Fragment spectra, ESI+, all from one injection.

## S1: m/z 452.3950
89.0598=100
133.0859=53
435.3681=22 "C24H51O6+ (NH3 lost)"
85.1013=19 "C6H13+"
239.1490=19 "C10H23O6+"
177.1121=10
97.1012=5 "C7H13+"
151.0966=4 "C6H15O4+"
285.2788=4
83.0857=4
195.1226=3
111.1168=3
87.0441=2
117.0909=2
99.1168=2
107.0704=2
329.3048=1
391.3422=1
113.1324=1
447.3466=1
241.2527=1
125.1325=1
Interpretation: [M+NH4]+ of C24H50O6; a weak lead is CCCCCCCCCCCCCCOCCOCCOCCOCCOCCO or something close to it. Likely class: Organooxygen compounds. Estimated probability 0.54. Retention time: 11.4 min.
Possible structures for C24H50O6 [M+NH4]+ (probability): CCCCCCCCCCCCCCOCCOCCOCCOCCOCCO: 0.54; none of these: 0.46

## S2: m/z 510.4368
89.0598=100
85.1014=95 "C6H13+"
133.0858=39
117.0911=26 "C6H13O2+"
301.2737=21
97.1011=18 "C7H13+"
103.0755=16 "C5H11O2+"
83.0858=15 "C6H11+"
87.0442=14 "C4H7O2+"
87.0806=13 "C5H11O+"
111.1170=12 "C8H15+"
175.1327=12 "C9H19O3+"
283.1754=12 "C12H27O7+"
99.1170=9 "C7H15+"
213.2211=9 "C14H29O+"
243.2324=9 "C15H31O2+"
131.1068=8 "C7H15O2+"
510.4349=8 "precursor"
151.0965=7 "C6H15O4+"
115.0755=7 "C6H11O2+"
169.1955=7 "C12H25+"
243.1749=7 "C17H23O+"
191.1275=7 "C9H19O4+"
189.0678=6
273.2433=6 "C16H33O3+"
177.1120=6
105.0700=6 "C8H9+"
437.3498=5
119.0859=5 "C9H11+"
95.0488=5 "C6H7O+"
93.0698=5 "C7H9+"
377.3293=5
479.3939=5 "C26H55O7+ (CH5N lost)"
493.4120=5
85.0650=4 "C5H9O+"
113.1326=4 "C8H17+"
Interpretation: [M+NH4]+ of C27H56O7; a weak lead is CCCCCCCCCCCCCCCOCCOCCOCCOCCOCCOCCO or something close to it. Likely class: Organooxygen compounds. Estimated probability 0.52. Retention time: 11.4 min.

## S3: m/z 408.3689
89.0597=100
133.0858=43
195.1226=37 "C8H19O5+"
391.3418=36 "C22H47O5+ (NH3 lost)"
85.1013=18 "C6H13+"
177.1121=11
151.0965=7 "C6H15O4+"
107.0703=6 "C4H11O3+"
97.1012=4
83.0857=3
285.2789=3
111.1168=2
99.1168=2
408.3636=1 "precursor"
117.0909=1
347.3166=1
Interpretation: [M+NH4]+ of C22H46O5; a weak lead is 2-[2-[2-(2-tetradecoxyethoxy)ethoxy]ethoxy]ethanol, CCCCCCCCCCCCCCOCCOCCOCCOCCO or something close to it. Likely class: Organooxygen compounds. Estimated probability 0.69. Retention time: 11.4 min.
Possible structures for C22H46O5 [M+NH4]+ (probability): 2-[2-[2-(2-tetradecoxyethoxy)ethoxy]ethoxy]ethanol, CCCCCCCCCCCCCCOCCOCCOCCOCCO: 0.69; none of these: 0.31

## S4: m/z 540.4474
117.0910=100 "C6H13O2+"
115.0754=60 "C6H11O2+"
89.0598=60
85.1014=32 "C6H13+"
133.0860=31
175.1334=31 "C9H19O3+"
205.1425=20 "C10H21O4+"
97.0650=12 "C6H9O+"
263.1859=9 "C13H27O5+"
103.0754=8 "C5H11O2+"
243.2330=7
95.0856=7 "C7H11+"
111.1174=6 "C8H15+"
175.0524=6
81.0702=6 "C6H9+"
99.0805=6 "C6H11O+"
147.1019=5 "C7H15O3+"
97.1014=5 "C7H13+"
177.1119=5
109.1013=5 "C8H13+"
87.0806=5 "C5H11O+"
129.0906=5 "C7H13O2+"
175.0758=5 "C11H11O2+"
147.0803=5 "C10H11O+"
523.4160=4
83.0858=4 "C6H11+"
327.2025=4 "C14H31O8+"
153.0922=4
177.1261=4
99.1166=4
157.1225=3
113.9410=3
300.7452=3
Interpretation: Ion C28H62NO8+, likely [M+NH4]+ of C28H58O8; structure open. Likely class: Organooxygen compounds. Estimated probability 0.74. Retention time: 11.4 min.
Possible structures for C28H58O8 [M+NH4]+ (probability): CCCCCCCCCCCCCCOCCOCCOCCOCCOCCOCCOCCO: 0.44; CCCCCCCCOCCOCCOCCOCCOCCOCCOCCOCCCCCC: 0.05; CCCCCCCCCCCCOCCOCCOCCOCCOCCOCCOCCOCC: 0.03; CCCCCCCOCCOCCOCCOCCOCCOCCOCCOCCCCCCC: 0.03; none of these: 0.45

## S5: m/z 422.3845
89.0598=100
195.1228=62 "C8H19O5+"
391.3425=62 "C22H47O5+ (CH5N lost)"
133.0861=47
422.3796=45 "precursor"
140.1071=20
177.1123=20
85.1014=18 "C6H13+"
117.0547=14 "C5H9O3+"
87.0442=11 "C4H7O2+"
158.1179=11 "C8H16NO2+"
107.0704=10 "C4H11O3+"
97.1011=8 "C7H13+"
95.0858=8 "C7H11+"
115.1119=7 "C7H15O+"
83.0857=6 "C6H11+"
151.0963=6 "C6H15O4+"
215.1643=6 "C12H23O3+"
405.3561=5 "C23H49O5+ (NH3 lost)"
285.2804=4
131.0701=4 "C6H11O3+"
111.1166=4
81.0697=4
Interpretation: Best ion formula, uncertain: C23H52NO5+. Estimated probability 0.63. Retention time: 11.4 min.
Possible structures for C23H48O5 [M+NH4]+ (probability): 2-[2-[2-(2-pentadecoxyethoxy)ethoxy]ethoxy]ethanol, CCCCCCCCCCCCCCCOCCOCCOCCOCCO: 0.37; none of these: 0.63

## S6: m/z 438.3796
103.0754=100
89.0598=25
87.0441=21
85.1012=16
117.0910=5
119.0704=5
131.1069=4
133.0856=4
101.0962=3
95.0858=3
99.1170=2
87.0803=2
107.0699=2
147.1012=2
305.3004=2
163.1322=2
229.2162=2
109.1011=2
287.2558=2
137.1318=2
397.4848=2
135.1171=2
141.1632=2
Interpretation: By mass alone: 119.0704 C5H11O3+, 117.0910 C6H13O2+, 103.0754 C5H11O2+, 89.0598 C4H9O2+, 87.0441 C4H7O2+, 85.1012 C6H13+. Often a marker: 89.0598 (polyethylene glycol unit); isomers are possible. Retention time: 11.4 min.

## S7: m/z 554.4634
85.1013=100 "C6H13+"
89.0598=81
103.0756=39 "C5H11O2+"
271.2625=37 "C17H35O2+"
133.0858=35
117.0910=35 "C6H13O2+"
522.3431=27
95.0856=21 "C7H11+"
87.0804=18 "C5H11O+"
97.1013=17 "C7H13+"
474.3488=16
107.0854=16 "C8H11+"
131.1065=15 "C7H15O2+"
83.0858=15 "C6H11+"
109.1012=15 "C8H13+"
115.0754=14 "C6H11O2+"
99.1170=14 "C7H15+"
97.0649=14 "C6H9O+"
123.0805=12 "C8H11O+"
329.3040=12
111.1168=12 "C8H15+"
189.0678=12
81.0702=11 "C6H9+"
93.0701=11 "C7H9+"
85.0649=11 "C5H9O+"
418.9966=11
119.0858=11 "C9H11+"
135.0805=11 "C9H11O+"
153.0916=10 "C9H13O2+"
109.0649=10 "C7H9O+"
228.1966=10 "C13H26NO2+"
314.1602=10
257.2468=10 "C16H33O2+"
277.2175=10
299.0612=10
191.1278=9 "C9H19O4+"
Interpretation: Ion C29H64NO8+, likely [M+NH4]+ of C29H60O8; structure open. Likely class: Organooxygen compounds. This scan alone may not settle the call. Estimated probability 0.91. Retention time: 11.4 min.
Possible structures for C29H60O8 [M+NH4]+ (probability): CCCCCCCCCCCCOCCOCCOCCOCCOCCOCCOCCOC(C)C: 0.27; CCCCCCCCCCCCOCCOCCOCCOCCOCCOCCOCCOCCC (in silico): 0.05; none of these: 0.68

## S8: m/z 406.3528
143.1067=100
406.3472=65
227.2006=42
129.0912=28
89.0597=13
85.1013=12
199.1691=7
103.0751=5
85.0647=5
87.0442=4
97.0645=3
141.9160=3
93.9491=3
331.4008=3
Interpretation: Formula candidates: C22H48NO5+ (score 0.81, explains 74%). Under C22H48NO5+: fragment formulas: 199.1691 C12H23O2+, 143.1067 C8H15O2+, 129.0912 C7H13O2+, 103.0751 C5H11O2+, 85.1013 C6H13+, 85.0647 C5H9O+. Retention time: 11.5 min.

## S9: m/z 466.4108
89.0597=100
133.0858=68
239.1488=59 "C10H23O6+"
85.1012=32 "C6H13+"
117.0908=11 "C6H13O2+"
177.1124=11
449.3854=10
195.1228=7 "C8H19O5+"
151.0966=6 "C6H15O4+"
87.0442=5 "C4H7O2+"
83.0855=4 "C6H11+"
111.1168=4 "C8H15+"
99.1170=4
257.2475=3
97.1012=3
115.0752=3
103.0753=2
271.2629=2
447.3454=2
109.1012=2
81.0699=2
87.0804=2
113.1320=2
221.1391=2
107.0856=2
406.1169=2
284.8614=2
95.0855=2
Interpretation: [M+NH4]+ of C25H52O6; a weak lead is CCCCCCCCCCCCCCCOCCOCCOCCOCCOCCO or something close to it. Likely class: Organooxygen compounds. Estimated probability 0.53. Retention time: 11.5 min.
Possible structures for C25H52O6 [M+NH4]+ (probability): CCCCCCCCCCCCCCCOCCOCCOCCOCCOCCO: 0.53; none of these: 0.47

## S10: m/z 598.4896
89.0597=100
133.0858=56
117.0910=26 "C6H13O2+"
85.1013=25 "C6H13+"
177.1119=17
115.0750=14 "C6H11O2+"
105.0699=12 "C8H9+"
175.1329=10 "C9H19O3+"
97.1013=8 "C7H13+"
83.0856=7 "C6H11+"
581.4603=7 "C31H65O9+ (NH3 lost)"
371.2276=7 "C16H35O9+"
87.0440=5 "C4H7O2+"
299.2941=5 "C19H39O2+"
159.1167=5 "C12H15+"
81.0701=5 "C6H9+"
111.1169=5 "C8H15+"
215.1435=5 "C15H19O+"
233.1533=4 "C15H21O2+"
95.0857=4
518.3641=4
189.0911=3
119.0859=3
97.0650=3
107.0849=3
343.3237=3
174.1287=3
136.9650=3
85.0650=3
283.1746=3
205.1434=3
221.1383=3
79.0544=3
99.1170=3
233.1743=3
106.0719=2
Interpretation: [M+NH4]+ of C31H64O9; a weak lead is CCCCCCCCCCCCCCCOCCOCCOCCOCCOCCOCCOCCOCCO or something close to it. Likely class: Organooxygen compounds. Estimated probability 0.65. Retention time: 11.6 min.
Possible structures for C31H64O9 [M+NH4]+ (probability): CCCCCCCCCCCCCCCOCCOCCOCCOCCOCCOCCOCCOCCO: 0.65; none of these: 0.35

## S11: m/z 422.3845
89.0597=100
133.0858=44
195.1226=40 "C8H19O5+"
405.3573=30 "C23H49O5+ (NH3 lost)"
85.1013=18 "C6H13+"
177.1122=9
107.0703=7 "C4H11O3+"
151.0965=5 "C6H15O4+"
97.1013=4 "C7H13+"
83.0857=4 "C6H11+"
422.3805=4 "precursor"
87.0441=3
299.2944=3
99.1168=2
111.1169=2
117.0909=1
127.1481=1
Interpretation: [M+NH4]+ of C23H48O5; a weak lead is 2-[2-[2-(2-pentadecoxyethoxy)ethoxy]ethoxy]ethanol, CCCCCCCCCCCCCCCOCCOCCOCCOCCO or something close to it. Likely class: Organooxygen compounds. Estimated probability 0.52. Retention time: 11.6 min.
Possible structures for C23H48O5 [M+NH4]+ (probability): 2-[2-[2-(2-pentadecoxyethoxy)ethoxy]ethoxy]ethanol, CCCCCCCCCCCCCCCOCCOCCOCCOCCO: 0.52; none of these: 0.48

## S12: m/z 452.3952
117.0909=100 "C6H13O2+"
103.0753=84 "C5H11O2+"
85.1012=42 "C6H13+"
89.0597=21
147.1015=20 "C7H15O3+"
87.0440=15 "C4H7O2+"
243.2311=14 "C15H31O2+"
87.0805=10 "C5H11O+"
101.0597=8 "C5H9O2+"
163.1331=6 "C8H19O3+"
175.0747=5
261.2427=5 "C15H33O3+"
131.1065=4 "C7H15O2+"
99.1169=4
185.1907=4
133.0857=4
141.1639=3
119.0856=3
83.0856=3
93.0703=3
126.0917=3
75.0440=2
81.0695=2
196.8076=2
95.0857=2
111.0806=2
Interpretation: Ion C24H54NO6+, likely [M+NH4]+ of C24H50O6; structure open. Estimated probability 0.89. Retention time: 11.6 min.

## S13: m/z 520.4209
155.1066=100 "C9H15O2+"
111.0805=20 "C7H11O+"
109.1011=14 "C8H13+"
95.0856=13 "C7H11+"
89.0594=12
169.1221=12 "C10H17O2+"
137.0961=10 "C9H13O+"
115.0753=10 "C6H11O2+"
85.1012=9 "C6H13+"
141.0910=9 "C8H13O2+"
107.0854=7 "C8H11+"
97.0649=6 "C6H9O+"
85.0649=6 "C5H9O+"
93.0697=6 "C7H9+"
81.0702=6 "C6H9+"
253.1952=6 "C19H25+"
125.0958=5 "C8H13O+"
83.0854=5 "C6H11+"
257.1747=5 "C14H25O4+"
349.2925=5
99.0799=5 "C6H11O+"
121.1012=4 "C9H13+"
139.1118=4
127.1117=4
135.1165=4
151.1115=3
131.1069=3
199.1339=3
133.0854=3
133.1003=3
83.0494=3
236.9493=3
363.3194=3
109.0648=3
352.8004=3
229.2159=3
Interpretation: Ion C28H58NO7+, likely [M+NH4]+ of C28H54O7; structure open. Estimated probability 0.83. Retention time: 11.7 min.

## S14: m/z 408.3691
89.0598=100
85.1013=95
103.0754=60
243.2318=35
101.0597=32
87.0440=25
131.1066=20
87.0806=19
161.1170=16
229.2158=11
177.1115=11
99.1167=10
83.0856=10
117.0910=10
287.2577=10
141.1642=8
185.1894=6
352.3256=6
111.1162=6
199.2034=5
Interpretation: By mass alone: 161.1170 C8H17O3+, 141.1642 C10H21+, 131.1066 C7H15O2+, 117.0910 C6H13O2+, 111.1162 C8H15+, 103.0754 C5H11O2+, 101.0597 C5H9O2+, 99.1167 C7H15+, 89.0598 C4H9O2+, 87.0806 C5H11O+, 87.0440 C4H7O2+, 85.1013 C6H13+, 83.0856 C6H11+. Often a marker: 89.0598 (polyethylene glycol unit); isomers are possible. Retention time: 11.7 min.

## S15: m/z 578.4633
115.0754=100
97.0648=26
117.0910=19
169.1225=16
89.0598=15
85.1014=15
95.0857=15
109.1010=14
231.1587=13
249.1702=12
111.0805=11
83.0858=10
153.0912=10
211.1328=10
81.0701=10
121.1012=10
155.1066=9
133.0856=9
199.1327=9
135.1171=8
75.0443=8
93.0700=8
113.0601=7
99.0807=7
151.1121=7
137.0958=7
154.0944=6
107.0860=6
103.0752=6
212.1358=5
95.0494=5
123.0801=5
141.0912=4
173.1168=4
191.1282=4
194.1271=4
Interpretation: Formula candidates: C31H64NO8+ (score 0.80, explains 100%). Top candidate: [M+NH4]+ of C31H60O8. Under C31H64NO8+: assigned ions: 249.1702 C12H25O5+, 231.1587 C12H23O4+, 211.1328 C12H19O3+, 199.1327 C11H19O3+, 191.1282 C9H19O4+, 173.1168 C9H17O3+, 169.1225 C10H17O2+, 155.1066 C9H15O2+, 153.0912 C9H13O2+, 151.1121 C10H15O+, 141.0912 C8H13O2+, 137.0958 C9H13O+, 135.1171 C10H15+, 123.0801 C8H11O+, 121.1012 C9H13+, 117.0910 C6H13O2+, 115.0754 C6H11O2+, 113.0601 C6H9O2+, 111.0805 C7H11O+, 109.1010 C8H13+, 107.0860 C8H11+, 103.0752 C5H11O2+, 99.0807 C6H11O+, 97.0648 C6H9O+, 95.0857 C7H11+, 95.0494 C6H7O+, 93.0700 C7H9+, 85.1014 C6H13+, 83.0858 C6H11+, 81.0701 C6H9+, 75.0443 C3H7O2+. Retention time: 11.7 min.

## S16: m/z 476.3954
155.1067=100 "C9H15O2+"
115.0754=73 "C6H11O2+"
147.1016=42 "C7H15O3+"
97.0648=20 "C6H9O+"
109.1011=15 "C8H13+"
111.0805=14 "C7H11O+"
263.2372=10
89.0598=10
95.0855=9 "C7H11+"
299.2577=9 "C18H35O3+"
169.1225=8 "C10H17O2+"
85.1013=8 "C6H13+"
81.0701=8 "C6H9+"
137.0960=8 "C9H13O+"
97.1012=7 "C7H13+"
313.2729=6 "C19H37O3+"
245.2267=6 "C18H29+"
83.0859=6 "C6H11+"
93.0699=5 "C7H9+"
123.1169=4 "C9H15+"
133.1013=4 "C10H13+"
305.2685=4 "C17H37O4+"
476.3992=4 "precursor"
127.1119=4
87.0803=4
141.0909=4
123.0799=3
281.2456=3
119.0856=3
107.0856=3
121.1011=3
85.0650=3
125.0960=3
133.0862=3
99.0804=3
139.1115=3
Interpretation: Best ion formula, uncertain: C26H54NO6+. Estimated probability 0.56. Retention time: 11.8 min.

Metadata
Source given for the study: environmental samples
Acquired on: Q Exactive
Preparation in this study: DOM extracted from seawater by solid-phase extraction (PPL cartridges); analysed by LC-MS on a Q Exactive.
Method: Q Exactive LC-MS
Material: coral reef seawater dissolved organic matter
Extract: solid-phase extraction (PPL)
Setting: coral reef
Study: DOM - Curacao Coral Reef
